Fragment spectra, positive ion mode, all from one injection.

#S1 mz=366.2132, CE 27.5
55.0186; 180 / 69.0343; 230 / 81.0707; 200 / 85.0290; 410 (C4H5O2+) /
93.0704; 170 / 97.0290; 160 / 105.0186; 210 / 111.0808; 1030 (C7H11O+) /
127.0393; 280 / 136.0618; 10000 (C5H6N5+) / 137.0460; 280 / 137.0657; 280 /
169.1224; 840 (C10H17O2+) / 244.1335; 290 / 262.1437; 310 / 330.1924; 170 /
348.2036; 1120 (C17H26N5O3+) / 366.2147; 3110 (precursor)
Interpretation: Best ion formula, uncertain: C17H28N5O4+.

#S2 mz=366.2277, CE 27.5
55.0550; 120 (C4H7+) / 91.0549; 160 (C7H7+) / 92.0501; 400 (C6H6N+) / 106.0654; 130 (C7H8N+) /
109.1016; 160 (C8H13+) / 117.0572; 130 / 118.0654; 1331 (C8H8N+) / 120.0809; 200 (C8H10N+) /
132.0810; 130 (C9H10N+) / 151.1118; 130 (C10H15O+) / 162.0914; 1160 (C10H12NO+) / 163.0995; 250 (C10H13NO+•) /
169.1221; 210 (C10H17O2+) / 202.1588; 310 (C14H20N+) / 230.1539; 1910 (C15H20NO+) / 262.1443; 150 (C15H20NO3+) /
292.1908; 940 (C17H26NO3+) / 366.2276; 10000 (precursor)
Interpretation: Likely formula C20H31NO5 ([M+H]+, ion C20H32NO5+).

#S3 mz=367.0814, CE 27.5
205.0647; 600 (C15H9O+) / 220.0519; 860 (C15H8O2+•) / 233.0597; 870 (C16H9O2+) / 235.0752; 1020 (C16H11O2+) /
248.0468; 1360 / 261.0544; 450 (C17H9O3+) / 263.0703; 2739 (C17H11O3+) / 265.0864; 460 (C17H13O3+) /
276.0420; 410 / 291.0650; 2891 (C18H11O4+) / 293.0803; 610 (C18H13O4+) / 309.0757; 420 (C18H13O5+) /
319.0601; 2490 (C19H11O5+) / 321.0760; 420 (C19H13O5+) / 323.0915; 560 (C19H15O5+) / 337.0704; 1980 (C19H13O6+) /
349.0706; 1660 (C20H13O6+) / 367.0811; 10000 (precursor)
Interpretation: Tentatively COc1cc2c(-c3ccc4c(c3)OCO4)c3c(c(O)c2cc1O)COC3=O or a related isomer (C20H14O7, [M+H]+). Class: Arylnaphthalene lignans.
Chance of each structure for C20H14O7 [M+H]+: COc1cc2c(-c3ccc4c(c3)OCO4)c3c(c(O)c2cc1O)COC3=O: 0.29; COc1cc2c(O)c3c(c(-c4ccc5c(c4)OCO5)c2cc1O)C(=O)OC3: 0.23; none of these: 0.48

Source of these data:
Study organism: Rostellularia procumbens
MS platform: Q Exactive
Title: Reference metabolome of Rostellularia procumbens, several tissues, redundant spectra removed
